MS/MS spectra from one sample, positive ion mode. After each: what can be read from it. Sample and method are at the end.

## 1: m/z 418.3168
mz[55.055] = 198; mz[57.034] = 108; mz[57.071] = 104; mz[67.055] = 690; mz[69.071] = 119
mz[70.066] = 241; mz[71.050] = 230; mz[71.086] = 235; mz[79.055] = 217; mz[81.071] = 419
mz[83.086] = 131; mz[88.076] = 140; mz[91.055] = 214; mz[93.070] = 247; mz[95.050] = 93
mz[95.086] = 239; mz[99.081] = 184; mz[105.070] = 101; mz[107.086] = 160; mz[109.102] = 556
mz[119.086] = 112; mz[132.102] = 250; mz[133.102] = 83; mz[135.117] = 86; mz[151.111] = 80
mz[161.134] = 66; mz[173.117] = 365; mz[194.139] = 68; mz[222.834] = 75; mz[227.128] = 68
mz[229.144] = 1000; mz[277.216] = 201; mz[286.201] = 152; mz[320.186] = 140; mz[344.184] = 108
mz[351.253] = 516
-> Best ion formula, uncertain: C22H44NO6+. Energy setting: 27.5.

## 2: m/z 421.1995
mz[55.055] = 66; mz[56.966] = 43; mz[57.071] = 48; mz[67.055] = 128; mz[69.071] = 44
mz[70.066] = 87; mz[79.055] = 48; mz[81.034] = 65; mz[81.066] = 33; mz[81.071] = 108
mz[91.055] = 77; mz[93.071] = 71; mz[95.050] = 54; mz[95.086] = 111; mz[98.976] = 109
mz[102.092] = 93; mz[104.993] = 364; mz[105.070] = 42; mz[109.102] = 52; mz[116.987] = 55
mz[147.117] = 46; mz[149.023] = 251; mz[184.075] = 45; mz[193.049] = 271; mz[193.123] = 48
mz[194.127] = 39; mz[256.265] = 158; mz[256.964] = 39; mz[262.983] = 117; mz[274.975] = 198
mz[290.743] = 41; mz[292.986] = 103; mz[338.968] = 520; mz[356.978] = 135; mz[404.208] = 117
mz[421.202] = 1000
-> Low-mass fragments fit 147.117 C11H15+, 105.070 C8H9+, 95.086 C7H11+, 95.050 C6H7O+, 91.055 C7H7+. Energy setting: 27.5.

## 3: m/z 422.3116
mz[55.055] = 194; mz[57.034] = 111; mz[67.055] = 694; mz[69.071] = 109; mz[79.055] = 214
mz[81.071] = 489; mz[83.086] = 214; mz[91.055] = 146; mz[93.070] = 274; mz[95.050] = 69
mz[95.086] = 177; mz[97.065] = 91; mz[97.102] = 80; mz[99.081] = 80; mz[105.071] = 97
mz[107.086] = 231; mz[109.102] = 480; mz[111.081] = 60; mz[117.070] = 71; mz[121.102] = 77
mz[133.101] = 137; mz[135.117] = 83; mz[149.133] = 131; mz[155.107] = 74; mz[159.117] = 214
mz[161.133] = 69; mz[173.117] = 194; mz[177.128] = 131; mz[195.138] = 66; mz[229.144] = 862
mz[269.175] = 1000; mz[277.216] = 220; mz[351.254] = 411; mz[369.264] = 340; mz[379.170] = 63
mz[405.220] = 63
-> Composition C21H44NO7+; not identified further. Energy setting: 27.5.

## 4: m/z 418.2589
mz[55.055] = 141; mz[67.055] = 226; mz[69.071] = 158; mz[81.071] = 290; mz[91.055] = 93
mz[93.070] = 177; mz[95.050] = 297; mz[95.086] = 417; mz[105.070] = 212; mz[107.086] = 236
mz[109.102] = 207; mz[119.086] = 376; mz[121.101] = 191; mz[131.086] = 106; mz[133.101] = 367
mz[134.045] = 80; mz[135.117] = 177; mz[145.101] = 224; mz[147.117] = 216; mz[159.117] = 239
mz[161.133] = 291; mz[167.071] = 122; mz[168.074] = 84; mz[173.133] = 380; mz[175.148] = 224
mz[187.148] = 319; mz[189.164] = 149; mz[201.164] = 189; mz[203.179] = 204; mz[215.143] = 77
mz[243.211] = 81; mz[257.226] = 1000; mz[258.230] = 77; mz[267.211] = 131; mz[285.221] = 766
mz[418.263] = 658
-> Low-mass fragments fit 173.133 C13H17+, 161.133 C12H17+, 159.117 C12H15+, 133.101 C10H13+, 119.086 C9H11+, 107.086 C8H11+, 95.086 C7H11+, 95.050 C6H7O+. Tentative formulas, best first: C24H36NO5+, score 0.88. Energy setting: 27.5.

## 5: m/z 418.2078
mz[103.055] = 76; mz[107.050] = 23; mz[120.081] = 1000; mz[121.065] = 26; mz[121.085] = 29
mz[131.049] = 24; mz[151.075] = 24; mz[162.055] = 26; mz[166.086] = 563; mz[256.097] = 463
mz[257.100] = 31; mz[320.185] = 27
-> Low-mass fragments fit 120.081 C8H10N+, 103.055 C8H7+. Energy setting: 27.5.

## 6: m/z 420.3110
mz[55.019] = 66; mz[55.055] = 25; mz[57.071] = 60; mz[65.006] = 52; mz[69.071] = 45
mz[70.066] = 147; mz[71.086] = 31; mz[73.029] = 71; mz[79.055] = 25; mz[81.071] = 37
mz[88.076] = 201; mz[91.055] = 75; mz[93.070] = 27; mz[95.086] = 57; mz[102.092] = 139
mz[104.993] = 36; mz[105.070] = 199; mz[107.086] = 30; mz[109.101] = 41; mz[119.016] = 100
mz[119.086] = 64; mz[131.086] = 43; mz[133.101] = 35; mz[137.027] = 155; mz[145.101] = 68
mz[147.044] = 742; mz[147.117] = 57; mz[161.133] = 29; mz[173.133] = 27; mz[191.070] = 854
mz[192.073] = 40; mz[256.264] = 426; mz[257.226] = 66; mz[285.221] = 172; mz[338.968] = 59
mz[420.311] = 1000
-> Best ion formula, uncertain: C25H42NO4+. Energy setting: 27.5.

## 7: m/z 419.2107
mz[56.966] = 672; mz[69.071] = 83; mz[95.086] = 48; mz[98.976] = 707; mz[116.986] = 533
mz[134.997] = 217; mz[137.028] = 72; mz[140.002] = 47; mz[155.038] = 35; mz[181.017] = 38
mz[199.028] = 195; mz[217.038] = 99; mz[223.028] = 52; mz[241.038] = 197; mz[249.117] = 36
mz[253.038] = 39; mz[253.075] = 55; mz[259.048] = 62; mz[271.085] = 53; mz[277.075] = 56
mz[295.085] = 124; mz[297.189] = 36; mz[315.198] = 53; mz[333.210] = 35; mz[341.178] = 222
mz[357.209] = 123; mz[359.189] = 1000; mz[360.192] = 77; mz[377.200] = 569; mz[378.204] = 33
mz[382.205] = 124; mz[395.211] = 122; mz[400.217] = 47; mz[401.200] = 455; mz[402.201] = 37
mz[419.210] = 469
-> Neutral losses: H2O to 401.200, C2H2O to 377.200, C2H4O2 to 359.189. Energy setting: 27.5.

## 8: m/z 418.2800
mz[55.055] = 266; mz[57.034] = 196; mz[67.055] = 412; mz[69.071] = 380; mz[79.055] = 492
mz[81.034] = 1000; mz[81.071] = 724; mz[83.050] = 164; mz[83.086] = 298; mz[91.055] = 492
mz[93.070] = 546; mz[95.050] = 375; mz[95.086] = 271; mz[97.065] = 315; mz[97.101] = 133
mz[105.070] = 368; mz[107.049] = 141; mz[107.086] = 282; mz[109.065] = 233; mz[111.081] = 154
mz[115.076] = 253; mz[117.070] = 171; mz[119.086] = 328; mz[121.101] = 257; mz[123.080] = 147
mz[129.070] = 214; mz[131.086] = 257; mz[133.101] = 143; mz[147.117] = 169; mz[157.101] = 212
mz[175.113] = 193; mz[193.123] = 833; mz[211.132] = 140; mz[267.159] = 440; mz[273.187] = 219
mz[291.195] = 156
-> C21H40NO7+; most likely C21H36O7 as [M+NH4]+. No structure assigned. Energy setting: 27.5.

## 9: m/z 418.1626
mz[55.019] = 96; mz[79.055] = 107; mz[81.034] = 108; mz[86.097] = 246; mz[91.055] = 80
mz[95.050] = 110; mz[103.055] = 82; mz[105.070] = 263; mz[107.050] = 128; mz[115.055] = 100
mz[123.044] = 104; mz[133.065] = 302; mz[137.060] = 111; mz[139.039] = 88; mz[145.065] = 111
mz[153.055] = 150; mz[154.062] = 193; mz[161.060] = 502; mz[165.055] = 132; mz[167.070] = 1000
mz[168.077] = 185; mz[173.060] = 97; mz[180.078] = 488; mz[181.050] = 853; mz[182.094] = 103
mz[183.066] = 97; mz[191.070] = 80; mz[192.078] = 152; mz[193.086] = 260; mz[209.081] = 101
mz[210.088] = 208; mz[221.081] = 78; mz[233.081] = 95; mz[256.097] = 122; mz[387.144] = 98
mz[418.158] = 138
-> Low-mass fragments fit 168.077 C7H10N3O2+, 153.055 C8H9O3+, 123.044 C7H7O2+, 115.055 C9H7+, 107.050 C7H7O+, 105.070 C8H9+, 95.050 C6H7O+, 79.055 C6H7+. Energy setting: 27.5.

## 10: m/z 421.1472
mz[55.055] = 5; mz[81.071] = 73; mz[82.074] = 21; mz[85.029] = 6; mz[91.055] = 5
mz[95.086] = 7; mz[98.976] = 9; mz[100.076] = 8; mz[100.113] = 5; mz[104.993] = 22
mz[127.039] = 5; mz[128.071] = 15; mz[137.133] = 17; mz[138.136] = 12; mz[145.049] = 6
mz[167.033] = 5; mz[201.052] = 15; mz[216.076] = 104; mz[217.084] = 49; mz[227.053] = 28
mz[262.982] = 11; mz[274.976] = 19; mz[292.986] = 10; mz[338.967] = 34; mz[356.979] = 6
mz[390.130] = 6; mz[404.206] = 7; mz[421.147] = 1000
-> C19H26NaO9+; most likely C19H26O9 as [M+Na]+. No structure assigned. Energy setting: 27.5.

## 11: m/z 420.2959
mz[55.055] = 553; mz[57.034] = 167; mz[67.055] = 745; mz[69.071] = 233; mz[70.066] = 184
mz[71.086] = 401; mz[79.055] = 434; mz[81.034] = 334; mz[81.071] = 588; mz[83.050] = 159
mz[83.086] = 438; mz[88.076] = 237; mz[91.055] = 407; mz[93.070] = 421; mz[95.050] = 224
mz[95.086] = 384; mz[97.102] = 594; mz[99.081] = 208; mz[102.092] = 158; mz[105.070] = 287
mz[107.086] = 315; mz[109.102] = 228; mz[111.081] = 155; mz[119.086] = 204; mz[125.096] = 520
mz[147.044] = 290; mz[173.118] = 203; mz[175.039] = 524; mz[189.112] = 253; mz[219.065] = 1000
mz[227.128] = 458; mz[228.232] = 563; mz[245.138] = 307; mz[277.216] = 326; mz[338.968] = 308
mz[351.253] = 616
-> Best ion formula, uncertain: C21H42NO7+. Energy setting: 27.5.

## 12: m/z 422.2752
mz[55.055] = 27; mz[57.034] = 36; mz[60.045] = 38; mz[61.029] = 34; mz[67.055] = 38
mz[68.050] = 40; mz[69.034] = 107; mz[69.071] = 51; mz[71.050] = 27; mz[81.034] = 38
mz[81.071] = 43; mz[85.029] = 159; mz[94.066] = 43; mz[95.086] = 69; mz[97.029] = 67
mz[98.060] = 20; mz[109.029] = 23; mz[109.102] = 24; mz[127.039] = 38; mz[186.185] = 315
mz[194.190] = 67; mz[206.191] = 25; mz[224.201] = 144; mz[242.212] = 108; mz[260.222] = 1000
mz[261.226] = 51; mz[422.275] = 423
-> Neutral losses: C6H10O5 to 260.222, C6H12O6 to 242.212. C20H40NO8+; most likely C20H39NO8 as [M+H]+. No structure assigned. Energy setting: 27.5.

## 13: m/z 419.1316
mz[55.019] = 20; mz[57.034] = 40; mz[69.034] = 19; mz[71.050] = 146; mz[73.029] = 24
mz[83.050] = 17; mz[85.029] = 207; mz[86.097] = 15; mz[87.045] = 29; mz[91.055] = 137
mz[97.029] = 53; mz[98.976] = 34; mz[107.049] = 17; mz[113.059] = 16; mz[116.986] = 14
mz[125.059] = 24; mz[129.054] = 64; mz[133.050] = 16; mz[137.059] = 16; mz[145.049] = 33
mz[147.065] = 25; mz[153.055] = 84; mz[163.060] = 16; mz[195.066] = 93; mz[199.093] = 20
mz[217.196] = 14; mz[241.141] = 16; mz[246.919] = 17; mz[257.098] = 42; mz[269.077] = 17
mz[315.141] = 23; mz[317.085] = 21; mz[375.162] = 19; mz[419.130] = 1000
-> Best ion formula, uncertain: C19H24NaO9+. Energy setting: 27.5.

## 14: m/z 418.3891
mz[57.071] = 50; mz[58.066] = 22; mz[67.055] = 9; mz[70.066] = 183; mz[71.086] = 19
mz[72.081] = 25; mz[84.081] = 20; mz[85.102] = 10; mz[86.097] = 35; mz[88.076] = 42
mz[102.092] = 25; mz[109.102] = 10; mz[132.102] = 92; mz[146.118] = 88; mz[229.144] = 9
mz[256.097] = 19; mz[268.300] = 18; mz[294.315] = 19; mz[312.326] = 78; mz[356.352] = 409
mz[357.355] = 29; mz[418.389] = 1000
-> [M+H]+ of C24H51NO4; probably CCCCCCCCCCCCCCCCN(CCOCCO)CCOCCO or a near isomer. Class: Organonitrogen compounds. Energy setting: 27.5.
Ranked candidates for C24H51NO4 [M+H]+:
CCCCCCCCCCCCCCCCN(CCOCCO)CCOCCO (74%)
something else (26%)

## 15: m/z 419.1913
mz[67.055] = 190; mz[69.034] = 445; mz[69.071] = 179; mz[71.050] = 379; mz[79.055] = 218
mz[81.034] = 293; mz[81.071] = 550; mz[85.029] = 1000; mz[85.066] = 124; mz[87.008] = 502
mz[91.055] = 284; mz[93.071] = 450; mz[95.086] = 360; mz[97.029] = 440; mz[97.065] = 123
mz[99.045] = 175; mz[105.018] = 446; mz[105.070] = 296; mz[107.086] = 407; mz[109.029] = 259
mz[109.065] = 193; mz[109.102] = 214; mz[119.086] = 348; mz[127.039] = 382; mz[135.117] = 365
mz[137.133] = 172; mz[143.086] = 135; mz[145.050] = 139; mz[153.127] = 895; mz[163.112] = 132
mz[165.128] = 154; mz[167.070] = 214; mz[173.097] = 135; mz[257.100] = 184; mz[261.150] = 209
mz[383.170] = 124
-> Neutral losses: 2 H2O to 383.170, C12H20O10 to 95.086. C19H31O10+; most likely C19H30O10 as [M+H]+. No structure assigned. Energy setting: 27.5.

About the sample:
Organism listed for the study: Sagittaria trifolia
Acquired on: Q Exactive
Title: Reference metabolome of Sagittaria trifolia, several tissues, redundant spectra removed
